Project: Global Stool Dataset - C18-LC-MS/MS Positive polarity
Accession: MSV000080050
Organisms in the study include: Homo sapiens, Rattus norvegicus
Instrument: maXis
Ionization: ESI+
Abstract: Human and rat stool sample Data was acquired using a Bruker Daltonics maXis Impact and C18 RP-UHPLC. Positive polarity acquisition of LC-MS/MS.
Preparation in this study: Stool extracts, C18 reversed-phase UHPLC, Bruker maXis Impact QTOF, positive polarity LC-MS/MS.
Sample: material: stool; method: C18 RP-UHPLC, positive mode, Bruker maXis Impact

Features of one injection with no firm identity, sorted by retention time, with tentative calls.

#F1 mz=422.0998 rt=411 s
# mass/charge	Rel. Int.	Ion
105.069	6	C8H9+
135.117	4	C10H15+
161.129	5
187.148	4
199.147	4
201.162	5
227.177	7
253.195	4
255.206	4
258.031	21	C14H9ClNO2+ (C6H12O5 lost)
259.031	5
260.027	15
286.027	100	C15H9ClNO3+ (C5H12O4 lost)
287.029	20
288.024	28
289.027	4
295.142	5
314.058	4	C17H13ClNO3+ (C3H8O4 lost)
318.052	25	C16H13ClNO4+ (C4H8O3 lost)
319.052	4
320.051	8	C12H15ClNO7+ (C8H6 lost)
353.248	14
367.300	5
371.256	8
376.060	9	C18H15ClNO6+ (C2H6O lost)
385.311	12
386.319	5
422.101	5	C20H21ClNO7+ (precursor)
Assignment: Likely O-Des[2-aminoethyl]-O-carboxymethyl dehydroamlodipine, CCOC(=O)c1c(COCC(=O)O)nc(C)c(C(=O)OC)c1-c1ccccc1Cl (C20H20ClNO7, [M+H]+). Likely class: Benzene and substituted derivatives.
Possible structures for C20H20ClNO7 [M+H]+ (probability): 0.83 O-Des[2-aminoethyl]-O-carboxymethyl dehydroamlodipine, CCOC(=O)c1c(COCC(=O)O)nc(C)c(C(=O)OC)c1-c1ccccc1Cl; 0.17 not listed

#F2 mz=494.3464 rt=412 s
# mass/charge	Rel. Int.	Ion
104.071	38	C4H10NO2+
107.085	18	C8H11+
109.101	11	C8H13+
145.101	15	C11H13+
147.116	14	C11H15+
159.116	12	C12H15+
173.130	18
185.134	12
186.112	19	C9H16NO3+
187.146	13	C14H19+
199.148	13	C15H19+
209.131	27	C16H17+
211.147	21	C16H19+
213.163	39	C16H21+
225.163	14	C17H21+
226.143	15	C12H20NO3+
227.144	30	C16H19O+
227.179	18	C17H23+
237.164	13	C18H21+
241.194	11	C18H25+
293.223	15
295.241	16
319.242	52
320.244	14
337.252	88
338.255	26
440.314	100	C28H42NO3+ (3 H2O lost)
441.320	37
Assignment: [M+H]+ of C28H47NO6; a weak lead is CCOC(=O)CNC(=O)CCC(C)C1CCC2C3C(O)CC4CC(O)CCC4(C)C3CC(O)C12C or something close to it. Likely class: Steroids and steroid derivatives.
Possible structures for C28H47NO6 [M+H]+ (probability): 0.26 CCOC(=O)CNC(=O)CCC(C)C1CCC2C3C(O)CC4CC(O)CCC4(C)C3CC(O)C12C; 0.74 not listed

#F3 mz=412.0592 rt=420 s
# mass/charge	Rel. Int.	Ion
184.037	1
186.040	2
237.078	2
249.081	3
263.081	2
267.073	4
268.078	2
269.087	2
286.070	5
287.078	5	C16H10F3N2+ (CH3NO4S lost)
289.093	2
311.062	4
312.071	9
313.077	12
314.081	2
315.074	2
328.055	2
329.075	2
330.062	5
331.069	11
332.075	10
333.084	34	C17H12F3N2O2+ (piece *c1ccc(-n2nc(C(F)(F)F)cc2-c2ccc(C(=O)O)cc2)cc1)
334.087	6
348.060	1
392.051	61	C17H12F2N3O4S+ (HF lost)
393.054	12
394.050	4
412.058	100	C17H13F3N3O4S+ (precursor)
Assignment: Likely Carboxylic acid celecoxib, NS(=O)(=O)c1ccc(-n2nc(C(F)(F)F)cc2-c2ccc(C(=O)O)cc2)cc1 (C17H12F3N3O4S, [M+H]+). Likely class: Azoles.
Possible structures for C17H12F3N3O4S [M+H]+ (probability): 0.82 Carboxylic acid celecoxib, NS(=O)(=O)c1ccc(-n2nc(C(F)(F)F)cc2-c2ccc(C(=O)O)cc2)cc1; 0.18 not listed

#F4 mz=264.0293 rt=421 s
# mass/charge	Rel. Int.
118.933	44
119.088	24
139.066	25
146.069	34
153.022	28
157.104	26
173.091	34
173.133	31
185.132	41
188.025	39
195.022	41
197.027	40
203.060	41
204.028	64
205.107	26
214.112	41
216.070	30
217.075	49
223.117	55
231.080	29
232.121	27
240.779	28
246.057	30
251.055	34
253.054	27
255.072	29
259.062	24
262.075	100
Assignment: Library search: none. Formula: undetermined.

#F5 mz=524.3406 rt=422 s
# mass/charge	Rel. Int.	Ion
118.085	37	C5H12NO2+
122.025	80
145.071	23
148.057	19
151.099	16
157.101	19	C12H13+
159.115	18
161.133	23	C12H17+
185.133	22	C14H17+
201.165	30	C15H21+
213.161	19
215.177	33	C16H23+
239.177	16
253.194	17	C19H25+
254.204	28
266.285	17	C18H36N+
267.210	21	C20H27+
297.253	29
349.288	100	C26H37+ (C3H13NO5S lost)
367.300	86
368.302	30
400.276	23
412.050	16
472.316	25
473.315	16
488.320	29	C29H46NO3S+ (2 H2O lost)
506.323	39
507.336	17
Assignment: Ion C29H50NO5S+, likely [M+H]+ of C29H49NO5S; structure open. Likely class: Steroids and steroid derivatives.

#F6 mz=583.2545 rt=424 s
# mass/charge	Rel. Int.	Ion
110.071	7	C5H8N3+
114.005	5
157.100	6	C12H13+
164.988	5
174.116	7
175.108	4	C7H15N2O3+
209.117	5	C12H17O3+
226.103	7	C6H16N3O6+
237.101	8	C15H13N2O+
242.126	7
269.195	5	C13H25N4O2+
271.106	5
279.115	7
297.122	100	C17H17N2O3+
298.129	18	C14H20NO6+
299.137	17
355.259	6
356.266	5
371.218	5
402.178	6
431.273	6
435.176	5	C26H27O6+ (C7H8N4 lost)
462.196	5
465.244	5
466.220	6	C27H32NO6+ (C6H3N3 lost)
523.222	4	C32H31N2O5+ (CH4N2O lost)
524.244	5
583.256	56	C33H35N4O6+ (precursor)
Assignment: Ion formula probably C33H35N4O6+.

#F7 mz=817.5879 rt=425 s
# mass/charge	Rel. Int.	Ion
159.117	5	C12H15+
199.148	3
213.164	8	C16H21+
227.143	3
227.179	3
241.195	4	C18H25+
245.154	16	C16H21O2+
247.169	5	C16H23O2+
259.169	5	C17H23O2+
261.184	3
273.185	3
313.216	3
319.242	10	C24H31+
337.253	31	C24H33O+
338.256	7
355.268	100
355.838	3
355.885	15
356.269	99
357.270	20
373.277	100
373.909	5
374.279	78
375.280	11
391.284	12	C24H39O4+
392.288	3
799.572	3
817.583	3	C48H81O10+ (precursor)
Assignment: Composition C48H81O10+; not identified further. Likely class: Steroids and steroid derivatives.

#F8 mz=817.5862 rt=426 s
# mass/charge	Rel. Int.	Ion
159.116	6	C12H15+
199.148	3
213.164	9	C16H21+
227.143	4
227.179	4
241.195	5	C18H25+
245.154	17	C16H21O2+
247.169	6	C16H23O2+
259.169	5	C17H23O2+
261.184	5	C17H25O2+
273.184	3
313.216	4
319.242	11	C24H31+
320.245	3
337.253	34	C24H33O+
338.256	8
355.269	100
355.838	3
355.887	16
356.269	99
357.270	21
373.277	100
373.909	6
374.279	80
375.280	13
391.284	12	C24H39O4+
392.287	3
817.583	4	C48H81O10+ (precursor)
Assignment: Composition C48H81O10+; not identified further. Likely class: Steroids and steroid derivatives.

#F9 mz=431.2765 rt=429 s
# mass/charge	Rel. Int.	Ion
121.063	2	C6H10NaO+
131.084	2
145.102	3	C11H13+
147.080	5	C10H11O+
147.117	4	C11H15+
159.081	2	C11H11O+
159.118	2
171.079	2
173.095	5	C12H13O+
199.111	2
199.147	2
224.116	2
225.126	2
226.134	2
227.142	2	C16H19O+
239.141	2	C15H20NaO+ (C9H20O4 lost)
239.181	2
247.170	2	C16H23O2+ (C8H17NaO3 lost)
254.202	2
355.262	12
356.266	9
357.267	3
393.210	5
411.219	7
412.055	2
412.226	3
429.233	3
431.276	100	C24H40NaO5+ (precursor)
Assignment: Composition C24H40NaO5+; not identified further. This scan alone may not settle the call.

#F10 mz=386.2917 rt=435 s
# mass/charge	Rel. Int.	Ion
93.070	1
95.086	33	C7H11+
96.088	3
97.102	2	C7H13+
109.102	45	C8H13+
110.105	3
123.117	13	C9H15+
124.121	1
129.078	1
144.101	17	C7H14NO2+
145.050	3	C6H9O4+
145.104	2
162.112	1
165.164	27	C12H21+
166.166	3
183.174	35	C12H23O+
184.178	3
189.163	2	C14H21+ (C7H19NO5 lost)
309.205	2
327.217	4	C18H31O5+ (C3H9N lost)
386.291	100	C21H40NO5+ (precursor)
Assignment: Ion C21H40NO5+, likely [M+H]+ of C21H39NO5; structure open.

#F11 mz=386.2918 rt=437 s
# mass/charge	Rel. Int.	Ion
93.070	1
95.086	26	C7H11+
96.089	3
97.101	3	C7H13+
99.081	1
109.101	38	C8H13+
110.104	4
123.117	13	C9H15+
124.120	1
129.079	1
144.102	14	C7H14NO2+
145.049	3	C6H9O4+
145.104	1
162.113	2	C7H16NO3+
165.164	28	C12H21+
166.167	4
183.174	29	C12H23O+
184.178	3
189.163	2	C14H21+ (C7H19NO5 lost)
207.176	1
327.217	5	C18H31O5+ (C3H9N lost)
386.290	100	C21H40NO5+ (precursor)
Assignment: Ion C21H40NO5+, likely [M+H]+ of C21H39NO5; structure open.

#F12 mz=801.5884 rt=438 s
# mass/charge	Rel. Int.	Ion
245.154	3
319.241	2
337.252	5	C24H33O+
355.264	100	C24H35O2+
356.267	24
357.272	3
373.274	39	C24H37O3+
374.277	9
Assignment: Ion formula probably C48H81O9+. Another ion of the same compound would help confirm this.

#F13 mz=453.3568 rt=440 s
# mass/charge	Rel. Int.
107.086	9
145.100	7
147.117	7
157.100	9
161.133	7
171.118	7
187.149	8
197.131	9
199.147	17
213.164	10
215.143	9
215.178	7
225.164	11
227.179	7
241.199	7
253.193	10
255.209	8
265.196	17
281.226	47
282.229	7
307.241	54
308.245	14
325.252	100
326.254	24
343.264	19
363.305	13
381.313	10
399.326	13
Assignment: Composition C27H49O5+; not identified further. Some main peaks are unassigned, so the spectrum may be mixed.

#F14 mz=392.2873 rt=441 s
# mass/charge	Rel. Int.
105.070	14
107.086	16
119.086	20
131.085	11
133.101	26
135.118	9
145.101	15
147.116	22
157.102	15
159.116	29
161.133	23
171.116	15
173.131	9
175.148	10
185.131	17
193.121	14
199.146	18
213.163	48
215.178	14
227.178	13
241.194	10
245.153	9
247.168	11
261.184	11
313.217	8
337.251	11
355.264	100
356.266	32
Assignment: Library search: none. Formula: undetermined. Low-mass fragments fit 161.133 C12H17+, 159.116 C12H15+, 157.102 C12H13+, 147.116 C11H15+, 145.101 C11H13+, 135.118 C10H15+, 133.101 C10H13+, 131.085 C10H11+, 119.086 C9H11+, 107.086 C8H11+, 105.070 C8H9+.

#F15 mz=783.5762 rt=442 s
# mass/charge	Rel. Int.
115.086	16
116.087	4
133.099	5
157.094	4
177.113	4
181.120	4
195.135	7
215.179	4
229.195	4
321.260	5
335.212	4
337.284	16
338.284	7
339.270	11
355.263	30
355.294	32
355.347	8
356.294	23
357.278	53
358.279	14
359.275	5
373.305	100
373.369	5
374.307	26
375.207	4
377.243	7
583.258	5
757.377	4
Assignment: Ion formula probably C48H79O8+. This scan alone may not settle the call. Some main peaks are unassigned, so the spectrum may be mixed.
